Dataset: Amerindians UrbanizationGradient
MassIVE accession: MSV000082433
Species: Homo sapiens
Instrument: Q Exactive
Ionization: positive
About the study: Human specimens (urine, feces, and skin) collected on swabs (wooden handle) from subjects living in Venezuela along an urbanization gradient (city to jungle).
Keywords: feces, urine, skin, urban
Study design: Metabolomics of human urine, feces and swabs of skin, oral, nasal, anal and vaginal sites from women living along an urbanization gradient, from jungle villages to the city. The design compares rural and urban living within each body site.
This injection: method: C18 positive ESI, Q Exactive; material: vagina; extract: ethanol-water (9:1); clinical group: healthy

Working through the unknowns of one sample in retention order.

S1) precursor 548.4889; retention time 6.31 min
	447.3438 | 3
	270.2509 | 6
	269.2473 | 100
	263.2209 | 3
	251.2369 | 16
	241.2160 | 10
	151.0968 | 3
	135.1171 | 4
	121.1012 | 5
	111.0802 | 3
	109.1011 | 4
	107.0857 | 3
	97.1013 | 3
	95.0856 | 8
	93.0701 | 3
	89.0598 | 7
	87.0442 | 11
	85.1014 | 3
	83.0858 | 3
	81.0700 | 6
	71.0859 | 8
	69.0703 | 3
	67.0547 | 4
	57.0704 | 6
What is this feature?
Formula candidates: C31H66NO6+, score 0.51. If right, neutral C31H62O6, [M+NH4]+. If C31H66NO6+: fragment formulas: 269.2473 C17H33O2+, 251.2369 C17H31O+, 241.2160 C15H29O2+, 109.1011 C8H13+, 95.0856 C7H11+, 87.0442 C4H7O2+, 81.0700 C6H9+, 71.0859 C5H11+, 57.0704 C4H9+.

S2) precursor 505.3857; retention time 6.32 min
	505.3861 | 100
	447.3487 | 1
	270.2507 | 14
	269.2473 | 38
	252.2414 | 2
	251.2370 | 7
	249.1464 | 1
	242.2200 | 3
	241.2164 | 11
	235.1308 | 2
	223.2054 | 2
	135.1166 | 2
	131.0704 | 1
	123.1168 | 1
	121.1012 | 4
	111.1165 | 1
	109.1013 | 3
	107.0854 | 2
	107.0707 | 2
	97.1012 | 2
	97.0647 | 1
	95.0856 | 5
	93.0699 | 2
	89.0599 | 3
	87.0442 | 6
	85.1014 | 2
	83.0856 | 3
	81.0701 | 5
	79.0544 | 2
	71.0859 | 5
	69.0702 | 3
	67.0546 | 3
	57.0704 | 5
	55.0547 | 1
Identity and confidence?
Small ions: 109.1013 C8H13+, 107.0707 C4H11O3+, 97.1012 C7H13+, 95.0856 C7H11+, 93.0699 C7H9+, 89.0599 C4H9O2+, 87.0442 C4H7O2+, 85.1014 C6H13+, 83.0856 C6H11+, 81.0701 C6H9+, 71.0859 C5H11+, 69.0702 C5H9+, 67.0546 C5H7+, 57.0704 C4H9+.

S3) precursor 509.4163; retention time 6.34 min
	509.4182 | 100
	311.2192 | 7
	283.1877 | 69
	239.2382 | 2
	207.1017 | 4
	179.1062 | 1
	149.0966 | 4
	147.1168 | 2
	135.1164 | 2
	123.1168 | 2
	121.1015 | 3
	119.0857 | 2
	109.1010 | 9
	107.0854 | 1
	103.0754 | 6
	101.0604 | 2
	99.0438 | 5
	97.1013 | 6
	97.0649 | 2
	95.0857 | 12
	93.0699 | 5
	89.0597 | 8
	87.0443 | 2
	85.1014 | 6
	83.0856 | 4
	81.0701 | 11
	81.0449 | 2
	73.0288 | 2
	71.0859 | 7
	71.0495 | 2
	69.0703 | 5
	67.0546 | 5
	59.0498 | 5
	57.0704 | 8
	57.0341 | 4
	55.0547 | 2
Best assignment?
Best ion formula, uncertain: C29H58NaO5+. Another ion of the same compound would help confirm this.
Assigned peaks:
m/z 509.4182 precursor
m/z 311.2192 C16H32NaO4+
m/z 283.1877 C14H28NaO4+
m/z 149.0966 C10H13O+
m/z 109.1010 C8H13+
m/z 103.0754 C5H11O2+
m/z 99.0438 C5H7O2+
m/z 97.1013 C7H13+
m/z 95.0857 C7H11+
m/z 93.0699 C7H9+
m/z 85.1014 C6H13+
m/z 83.0856 C6H11+
m/z 81.0701 C6H9+
m/z 71.0859 C5H11+
m/z 69.0703 C5H9+
m/z 67.0546 C5H7+
m/z 59.0498 C3H7O+
m/z 57.0704 C4H9+
m/z 57.0341 C3H5O+

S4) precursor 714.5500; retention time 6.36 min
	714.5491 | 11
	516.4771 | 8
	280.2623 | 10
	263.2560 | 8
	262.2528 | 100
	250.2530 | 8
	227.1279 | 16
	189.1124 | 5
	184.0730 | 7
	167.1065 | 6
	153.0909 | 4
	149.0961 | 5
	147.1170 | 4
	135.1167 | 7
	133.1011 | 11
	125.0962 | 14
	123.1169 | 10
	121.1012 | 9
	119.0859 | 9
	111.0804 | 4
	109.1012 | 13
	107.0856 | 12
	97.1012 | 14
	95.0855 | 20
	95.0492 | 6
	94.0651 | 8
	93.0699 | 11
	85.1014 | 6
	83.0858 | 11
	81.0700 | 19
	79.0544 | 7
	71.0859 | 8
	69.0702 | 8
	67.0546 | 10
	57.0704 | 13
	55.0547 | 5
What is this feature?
Tentatively the lipid HexCer 34:2;O3 (C40H75NO9, [M+H]+).
Assigned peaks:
m/z 714.5491 precursor
m/z 516.4771 C34H62NO2+
m/z 280.2623 C18H34NO+
m/z 262.2528 C18H32N+
m/z 250.2530 C17H32N+
m/z 227.1279 C12H19O4+
m/z 189.1124 C9H17O4+
m/z 167.1065 C10H15O2+
m/z 153.0909 C9H13O2+
m/z 149.0961 C10H13O+
m/z 147.1170 C11H15+
m/z 135.1167 C10H15+
m/z 123.1169 C9H15+
m/z 119.0859 C9H11+
m/z 111.0804 C7H11O+
m/z 109.1012 C8H13+
m/z 107.0856 C8H11+
m/z 97.1012 C7H13+
m/z 95.0855 C7H11+
m/z 95.0492 C6H7O+
m/z 94.0651 C6H8N+
m/z 93.0699 C7H9+
m/z 85.1014 C6H13+
m/z 83.0858 C6H11+
m/z 81.0700 C6H9+
m/z 79.0544 C6H7+
m/z 71.0859 C5H11+
m/z 69.0702 C5H9+
m/z 67.0546 C5H7+
m/z 57.0704 C4H9+
m/z 55.0547 C4H7+

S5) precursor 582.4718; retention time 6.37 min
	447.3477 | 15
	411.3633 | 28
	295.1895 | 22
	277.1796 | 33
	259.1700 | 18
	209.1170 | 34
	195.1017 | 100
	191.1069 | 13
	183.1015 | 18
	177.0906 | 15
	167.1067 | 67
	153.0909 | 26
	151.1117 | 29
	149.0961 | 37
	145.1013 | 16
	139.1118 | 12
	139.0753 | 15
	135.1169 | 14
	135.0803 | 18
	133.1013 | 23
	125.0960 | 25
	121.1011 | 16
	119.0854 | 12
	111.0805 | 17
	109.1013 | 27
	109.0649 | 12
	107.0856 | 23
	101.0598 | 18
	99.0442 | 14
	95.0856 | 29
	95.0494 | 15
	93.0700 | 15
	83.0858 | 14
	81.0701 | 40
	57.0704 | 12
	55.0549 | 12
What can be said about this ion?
Formula candidates: C34H64NO6+, score 0.68. If right, neutral C34H60O6, [M+NH4]+. If C34H64NO6+: fragment formulas: 295.1895 C17H27O4+, 277.1796 C17H25O3+, 259.1700 C17H23O2+, 209.1170 C12H17O3+, 195.1017 C11H15O3+, 191.1069 C12H15O2+, 183.1015 C10H15O3+, 177.0906 C11H13O2+, 167.1067 C10H15O2+, 153.0909 C9H13O2+, 151.1117 C10H15O+, 149.0961 C10H13O+, 145.1013 C11H13+, 139.1118 C9H15O+, 139.0753 C8H11O2+, 135.1169 C10H15+, 135.0803 C9H11O+, 119.0854 C9H11+, 111.0805 C7H11O+, 109.1013 C8H13+, 109.0649 C7H9O+, 107.0856 C8H11+, 101.0598 C5H9O2+, 99.0442 C5H7O2+, 95.0856 C7H11+, 95.0494 C6H7O+, 93.0700 C7H9+, 83.0858 C6H11+, 81.0701 C6H9+, 57.0704 C4H9+, 55.0549 C4H7+.

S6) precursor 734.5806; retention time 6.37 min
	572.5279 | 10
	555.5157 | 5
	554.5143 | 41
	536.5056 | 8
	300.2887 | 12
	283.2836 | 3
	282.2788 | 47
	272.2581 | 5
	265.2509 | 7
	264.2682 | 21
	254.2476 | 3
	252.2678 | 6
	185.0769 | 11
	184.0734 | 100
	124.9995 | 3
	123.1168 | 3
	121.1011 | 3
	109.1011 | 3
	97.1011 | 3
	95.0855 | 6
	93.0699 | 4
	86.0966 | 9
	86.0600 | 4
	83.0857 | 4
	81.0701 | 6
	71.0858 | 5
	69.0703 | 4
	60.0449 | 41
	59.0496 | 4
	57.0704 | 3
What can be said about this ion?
Losses from the precursor: C6H10O5 to 572.5279. Small ions: 95.0855 C7H11+, 86.0966 C5H12N+, 81.0701 C6H9+, 60.0449 C2H6NO+. Formula candidates: C39H81N3O7P+, score 0.09.

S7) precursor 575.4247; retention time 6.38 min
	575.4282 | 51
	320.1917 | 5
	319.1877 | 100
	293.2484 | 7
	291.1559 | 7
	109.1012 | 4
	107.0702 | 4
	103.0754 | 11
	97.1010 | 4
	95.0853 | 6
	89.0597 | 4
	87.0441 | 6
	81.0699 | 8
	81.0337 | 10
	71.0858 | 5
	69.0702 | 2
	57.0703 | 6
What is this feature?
Small ions: 95.0853 C7H11+, 87.0441 C4H7O2+, 81.0699 C6H9+, 57.0703 C4H9+.

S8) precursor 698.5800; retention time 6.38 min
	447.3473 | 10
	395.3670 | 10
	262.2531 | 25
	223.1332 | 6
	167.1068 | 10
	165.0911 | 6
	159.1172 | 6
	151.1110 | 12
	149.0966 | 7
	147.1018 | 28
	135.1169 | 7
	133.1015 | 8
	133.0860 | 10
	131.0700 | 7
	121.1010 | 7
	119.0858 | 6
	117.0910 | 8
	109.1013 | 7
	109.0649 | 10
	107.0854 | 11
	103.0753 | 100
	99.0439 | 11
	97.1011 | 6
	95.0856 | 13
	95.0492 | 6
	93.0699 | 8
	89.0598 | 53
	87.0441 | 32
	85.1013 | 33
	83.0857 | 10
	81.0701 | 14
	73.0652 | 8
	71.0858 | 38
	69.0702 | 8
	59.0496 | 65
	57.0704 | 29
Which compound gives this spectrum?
Best ion formula, uncertain: C37H80NO10+.
Assigned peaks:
m/z 262.2531 C18H32N+
m/z 223.1332 C13H19O3+
m/z 167.1068 C10H15O2+
m/z 165.0911 C10H13O2+
m/z 159.1172 C12H15+
m/z 151.1110 C10H15O+
m/z 149.0966 C10H13O+
m/z 147.1018 C7H15O3+
m/z 135.1169 C10H15+
m/z 131.0700 C6H11O3+
m/z 119.0858 C9H11+
m/z 117.0910 C6H13O2+
m/z 109.1013 C8H13+
m/z 109.0649 C7H9O+
m/z 107.0854 C8H11+
m/z 103.0753 C5H11O2+
m/z 99.0439 C5H7O2+
m/z 97.1011 C7H13+
m/z 95.0856 C7H11+
m/z 95.0492 C6H7O+
m/z 93.0699 C7H9+
m/z 87.0441 C4H7O2+
m/z 85.1013 C6H13+
m/z 83.0857 C6H11+
m/z 81.0701 C6H9+
m/z 73.0652 C4H9O+
m/z 71.0858 C5H11+
m/z 69.0702 C5H9+
m/z 59.0496 C3H7O+
m/z 57.0704 C4H9+

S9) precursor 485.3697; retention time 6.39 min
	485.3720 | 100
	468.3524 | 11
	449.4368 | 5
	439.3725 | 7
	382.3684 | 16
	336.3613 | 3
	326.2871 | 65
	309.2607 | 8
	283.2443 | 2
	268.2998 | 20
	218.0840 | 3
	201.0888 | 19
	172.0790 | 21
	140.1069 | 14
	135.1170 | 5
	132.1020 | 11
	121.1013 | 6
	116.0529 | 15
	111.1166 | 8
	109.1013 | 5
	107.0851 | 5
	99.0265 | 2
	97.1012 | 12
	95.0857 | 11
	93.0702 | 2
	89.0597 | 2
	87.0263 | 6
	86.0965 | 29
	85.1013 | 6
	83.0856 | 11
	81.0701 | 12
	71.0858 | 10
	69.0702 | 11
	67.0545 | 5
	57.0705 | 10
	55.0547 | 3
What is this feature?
Small ions: 135.1170 C10H15+, 111.1166 C8H15+, 109.1013 C8H13+, 107.0851 C8H11+, 97.1012 C7H13+, 95.0857 C7H11+, 86.0965 C5H12N+, 85.1013 C6H13+, 83.0856 C6H11+, 81.0701 C6H9+, 71.0858 C5H11+, 69.0702 C5H9+, 67.0545 C5H7+, 57.0705 C4H9+.

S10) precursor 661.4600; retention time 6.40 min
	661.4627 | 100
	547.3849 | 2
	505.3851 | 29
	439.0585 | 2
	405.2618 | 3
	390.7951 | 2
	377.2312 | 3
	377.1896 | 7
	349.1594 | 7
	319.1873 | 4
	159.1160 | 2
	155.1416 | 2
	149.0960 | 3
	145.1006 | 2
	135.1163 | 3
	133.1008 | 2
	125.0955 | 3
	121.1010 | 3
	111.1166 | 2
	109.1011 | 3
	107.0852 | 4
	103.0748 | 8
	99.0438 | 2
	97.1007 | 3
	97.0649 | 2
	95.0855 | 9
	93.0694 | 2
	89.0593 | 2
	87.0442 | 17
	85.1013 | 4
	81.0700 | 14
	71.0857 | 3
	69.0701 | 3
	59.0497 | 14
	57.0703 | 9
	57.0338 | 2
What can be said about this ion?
Best ion formula, uncertain: C37H66NaO8+. Another ion of the same compound would help confirm this.
Assigned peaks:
m/z 661.4627 precursor
m/z 505.3851 C29H54NaO5+
m/z 319.1873 C17H28NaO4+
m/z 159.1160 C12H15+
m/z 149.0960 C10H13O+
m/z 145.1006 C11H13+
m/z 135.1163 C10H15+
m/z 111.1166 C8H15+
m/z 109.1011 C8H13+
m/z 107.0852 C8H11+
m/z 103.0748 C5H11O2+
m/z 99.0438 C5H7O2+
m/z 97.1007 C7H13+
m/z 97.0649 C6H9O+
m/z 95.0855 C7H11+
m/z 93.0694 C7H9+
m/z 87.0442 C4H7O2+
m/z 85.1013 C6H13+
m/z 81.0700 C6H9+
m/z 71.0857 C5H11+
m/z 69.0701 C5H9+
m/z 59.0497 C3H7O+
m/z 57.0703 C4H9+
m/z 57.0338 C3H5O+

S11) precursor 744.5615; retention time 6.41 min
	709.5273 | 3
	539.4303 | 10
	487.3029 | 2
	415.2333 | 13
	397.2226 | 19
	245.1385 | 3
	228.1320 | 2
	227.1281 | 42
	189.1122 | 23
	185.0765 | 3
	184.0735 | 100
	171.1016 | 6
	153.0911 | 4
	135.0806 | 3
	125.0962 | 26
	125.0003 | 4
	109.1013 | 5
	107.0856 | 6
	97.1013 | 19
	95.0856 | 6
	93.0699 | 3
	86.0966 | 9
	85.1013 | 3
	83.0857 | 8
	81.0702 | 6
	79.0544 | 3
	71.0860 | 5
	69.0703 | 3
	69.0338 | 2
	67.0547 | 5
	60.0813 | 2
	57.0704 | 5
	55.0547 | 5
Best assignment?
Small ions: 109.1013 C8H13+, 107.0856 C8H11+, 97.1013 C7H13+, 95.0856 C7H11+, 86.0966 C5H12N+, 83.0857 C6H11+, 81.0702 C6H9+, 67.0547 C5H7+, 55.0547 C4H7+.

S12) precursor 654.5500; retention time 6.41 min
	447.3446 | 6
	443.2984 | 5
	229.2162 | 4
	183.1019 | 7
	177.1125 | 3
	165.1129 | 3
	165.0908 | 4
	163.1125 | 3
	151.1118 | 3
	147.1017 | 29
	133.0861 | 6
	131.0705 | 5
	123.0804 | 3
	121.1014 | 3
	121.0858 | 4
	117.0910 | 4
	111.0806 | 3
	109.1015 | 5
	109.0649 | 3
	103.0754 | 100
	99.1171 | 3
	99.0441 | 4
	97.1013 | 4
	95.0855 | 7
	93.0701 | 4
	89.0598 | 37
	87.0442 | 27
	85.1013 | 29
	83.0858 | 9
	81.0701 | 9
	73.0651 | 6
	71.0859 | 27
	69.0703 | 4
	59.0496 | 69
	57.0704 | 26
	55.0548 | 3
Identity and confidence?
Tentatively CCCCCCCCCCCCCCCCCCOCCOCCOCCOCCOCCOCCOCCOCCOC or a related isomer (C35H72O9, [M+NH4]+). This scan alone may not settle the call.
Assigned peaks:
m/z 229.2162 C14H29O2+
m/z 183.1019 C10H15O3+
m/z 147.1017 C7H15O3+
m/z 131.0705 C6H11O3+
m/z 117.0910 C6H13O2+
m/z 109.1015 C8H13+
m/z 103.0754 C5H11O2+
m/z 97.1013 C7H13+
m/z 95.0855 C7H11+
m/z 93.0701 C7H9+
m/z 87.0442 C4H7O2+
m/z 85.1013 C6H13+
m/z 83.0858 C6H11+
m/z 81.0701 C6H9+
m/z 73.0651 C4H9O+
m/z 71.0859 C5H11+
m/z 59.0496 C3H7O+
m/z 57.0704 C4H9+
Structure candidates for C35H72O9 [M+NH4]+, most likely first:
CCCCCCCCCCCCCCCCCCOCCOCCOCCOCCOCCOCCOCCOCCOC 34%
something else 66%

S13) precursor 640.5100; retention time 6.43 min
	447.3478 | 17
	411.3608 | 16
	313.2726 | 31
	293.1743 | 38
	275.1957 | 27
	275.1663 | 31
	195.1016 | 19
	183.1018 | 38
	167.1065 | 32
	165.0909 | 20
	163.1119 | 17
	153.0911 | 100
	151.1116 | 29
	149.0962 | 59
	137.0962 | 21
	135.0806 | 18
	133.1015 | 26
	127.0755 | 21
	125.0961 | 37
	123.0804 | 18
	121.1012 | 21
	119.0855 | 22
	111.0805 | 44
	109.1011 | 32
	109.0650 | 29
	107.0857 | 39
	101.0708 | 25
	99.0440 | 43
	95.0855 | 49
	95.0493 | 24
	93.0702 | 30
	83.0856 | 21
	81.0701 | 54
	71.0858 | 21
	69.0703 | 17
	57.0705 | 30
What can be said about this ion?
Best ion formula, uncertain: C37H70NO7+. This scan alone may not settle the call.
Assigned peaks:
m/z 313.2726 C19H37O3+
m/z 293.1743 C17H25O4+
m/z 275.1663 C20H21N+•
m/z 195.1016 C11H15O3+
m/z 183.1018 C10H15O3+
m/z 167.1065 C10H15O2+
m/z 165.0909 C10H13O2+
m/z 163.1119 C11H15O+
m/z 153.0911 C9H13O2+
m/z 151.1116 C10H15O+
m/z 149.0962 C10H13O+
m/z 137.0962 C9H13O+
m/z 135.0806 C9H11O+
m/z 127.0755 C7H11O2+
m/z 119.0855 C9H11+
m/z 111.0805 C7H11O+
m/z 109.1011 C8H13+
m/z 109.0650 C7H9O+
m/z 107.0857 C8H11+
m/z 99.0440 C5H7O2+
m/z 95.0855 C7H11+
m/z 95.0493 C6H7O+
m/z 93.0702 C7H9+
m/z 83.0856 C6H11+
m/z 81.0701 C6H9+
m/z 71.0858 C5H11+
m/z 69.0703 C5H9+
m/z 57.0705 C4H9+

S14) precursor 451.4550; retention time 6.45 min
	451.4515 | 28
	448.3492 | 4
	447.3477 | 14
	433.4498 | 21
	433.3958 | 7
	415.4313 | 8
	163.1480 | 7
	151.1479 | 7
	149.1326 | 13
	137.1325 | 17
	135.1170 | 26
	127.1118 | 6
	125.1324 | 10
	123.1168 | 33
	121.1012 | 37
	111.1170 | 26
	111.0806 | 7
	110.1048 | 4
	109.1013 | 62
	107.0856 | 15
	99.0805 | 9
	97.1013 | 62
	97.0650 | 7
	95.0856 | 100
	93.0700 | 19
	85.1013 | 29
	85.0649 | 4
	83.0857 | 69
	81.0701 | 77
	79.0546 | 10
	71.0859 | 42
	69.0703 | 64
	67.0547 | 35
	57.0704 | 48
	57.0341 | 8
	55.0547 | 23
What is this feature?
Small ions: 163.1480 C12H19+, 151.1479 C11H19+, 149.1326 C11H17+, 137.1325 C10H17+, 135.1170 C10H15+, 125.1324 C9H17+, 123.1168 C9H15+, 111.1170 C8H15+, 109.1013 C8H13+, 107.0856 C8H11+, 97.1013 C7H13+, 95.0856 C7H11+, 93.0700 C7H9+, 85.1013 C6H13+, 83.0857 C6H11+, 81.0701 C6H9+, 79.0546 C6H7+, 71.0859 C5H11+, 69.0703 C5H9+, 67.0547 C5H7+, 57.0704 C4H9+, 57.0341 C3H5O+, 55.0547 C4H7+.

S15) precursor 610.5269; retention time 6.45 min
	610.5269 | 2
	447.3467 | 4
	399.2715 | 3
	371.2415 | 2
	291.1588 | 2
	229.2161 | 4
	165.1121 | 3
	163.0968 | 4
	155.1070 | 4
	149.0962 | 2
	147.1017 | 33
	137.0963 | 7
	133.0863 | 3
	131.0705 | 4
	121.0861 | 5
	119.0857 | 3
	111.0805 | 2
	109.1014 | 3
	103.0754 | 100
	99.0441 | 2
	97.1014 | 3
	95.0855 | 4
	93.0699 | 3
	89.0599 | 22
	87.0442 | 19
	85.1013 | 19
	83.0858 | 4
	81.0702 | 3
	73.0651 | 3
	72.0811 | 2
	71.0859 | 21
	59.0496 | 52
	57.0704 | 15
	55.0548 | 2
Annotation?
Ion C33H72NO8+, likely [M+NH4]+ of C33H68O8; structure open. Class: Organooxygen compounds. This scan alone may not settle the call.
Assigned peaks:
m/z 610.5269 precursor
m/z 229.2161 C14H29O2+
m/z 163.0968 C7H15O4+
m/z 147.1017 C7H15O3+
m/z 137.0963 C9H13O+
m/z 103.0754 C5H11O2+
m/z 95.0855 C7H11+
m/z 87.0442 C4H7O2+
m/z 85.1013 C6H13+
m/z 83.0858 C6H11+
m/z 71.0859 C5H11+
m/z 59.0496 C3H7O+
m/z 57.0704 C4H9+
Structure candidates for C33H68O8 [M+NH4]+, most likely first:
CCCCCCCCCCCCCCCOCC(C)OCC(C)OCC(C)OCC(C)OCCOCCOCCO 14%
CCCCCCCCCCCCCCOCC(C)OCC(C)OCC(C)OCC(C)OCC(C)OCCOCCO 8%
something else 78%

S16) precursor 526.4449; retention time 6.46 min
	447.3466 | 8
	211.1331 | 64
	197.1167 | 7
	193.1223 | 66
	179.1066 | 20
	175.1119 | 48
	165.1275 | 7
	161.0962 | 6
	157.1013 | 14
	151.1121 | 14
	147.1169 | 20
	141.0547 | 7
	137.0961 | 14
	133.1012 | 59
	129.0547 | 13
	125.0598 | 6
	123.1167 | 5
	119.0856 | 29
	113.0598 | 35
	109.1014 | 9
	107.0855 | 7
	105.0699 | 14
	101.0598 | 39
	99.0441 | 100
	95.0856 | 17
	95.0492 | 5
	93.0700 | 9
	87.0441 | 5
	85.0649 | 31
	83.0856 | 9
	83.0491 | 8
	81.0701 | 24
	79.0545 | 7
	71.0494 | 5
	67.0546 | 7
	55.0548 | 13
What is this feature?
Formula candidates: C31H60NO5+, score 0.73. If C31H60NO5+: peaks explained: 211.1331 C12H19O3+, 197.1167 C11H17O3+, 193.1223 C12H17O2+, 179.1066 C11H15O2+, 175.1119 C12H15O+, 165.1275 C11H17O+, 161.0962 C11H13O+, 157.1013 C12H13+, 151.1121 C10H15O+, 147.1169 C11H15+, 141.0547 C7H9O3+, 137.0961 C9H13O+, 129.0547 C6H9O3+, 125.0598 C7H9O2+, 123.1167 C9H15+, 119.0856 C9H11+, 113.0598 C6H9O2+, 109.1014 C8H13+, 107.0855 C8H11+, 105.0699 C8H9+, 101.0598 C5H9O2+, 99.0441 C5H7O2+, 95.0856 C7H11+, 95.0492 C6H7O+, 93.0700 C7H9+, 87.0441 C4H7O2+, 85.0649 C5H9O+, 83.0856 C6H11+, 83.0491 C5H7O+, 81.0701 C6H9+, 79.0545 C6H7+, 71.0494 C4H7O+, 67.0546 C5H7+, 55.0548 C4H7+.
